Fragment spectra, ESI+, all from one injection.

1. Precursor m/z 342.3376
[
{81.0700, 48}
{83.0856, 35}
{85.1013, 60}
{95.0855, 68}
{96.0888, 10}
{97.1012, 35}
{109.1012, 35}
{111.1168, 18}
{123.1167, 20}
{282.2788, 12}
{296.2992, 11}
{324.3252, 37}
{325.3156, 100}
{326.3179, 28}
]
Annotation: Fragments with one fitting formula: 111.1168 C8H15+, 109.1012 C8H13+, 97.1012 C7H13+, 95.0855 C7H11+, 85.1013 C6H13+, 83.0856 C6H11+, 81.0700 C6H9+. Retention 471 s.

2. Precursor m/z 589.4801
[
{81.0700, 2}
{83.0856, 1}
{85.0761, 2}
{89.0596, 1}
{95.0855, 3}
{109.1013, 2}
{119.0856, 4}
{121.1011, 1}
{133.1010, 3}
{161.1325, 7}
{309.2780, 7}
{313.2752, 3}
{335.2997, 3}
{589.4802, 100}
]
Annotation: C35H66NaO5+; most likely C35H66O5 as [M+Na]+. No structure assigned. This scan alone may not settle the call. Estimated probability 0.90. Retention 471 s.
Annotated peaks: 81.0700: C6H9+; 83.0856: C6H11+; 95.0855: C7H11+; 109.1013: C8H13+; 119.0856: C9H11+; 133.1010: C10H13+; 161.1325: C12H17+; 313.2752: C19H37O3+; 589.4802: precursor

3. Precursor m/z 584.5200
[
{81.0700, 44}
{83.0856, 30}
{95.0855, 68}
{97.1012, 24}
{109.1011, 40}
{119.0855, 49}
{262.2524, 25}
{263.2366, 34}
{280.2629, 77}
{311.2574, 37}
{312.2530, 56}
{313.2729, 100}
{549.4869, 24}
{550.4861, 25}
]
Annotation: Fragments with one fitting formula: 119.0855 C9H11+, 109.1011 C8H13+, 97.1012 C7H13+, 95.0855 C7H11+, 83.0856 C6H11+, 81.0700 C6H9+. Retention 472 s.

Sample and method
The study covers: Homo sapiens, Propionibacterium acnes
Instrument: Q Exactive
Preparation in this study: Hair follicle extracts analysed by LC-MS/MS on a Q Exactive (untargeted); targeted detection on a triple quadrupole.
Study: hair follicles propimycin detection
Repository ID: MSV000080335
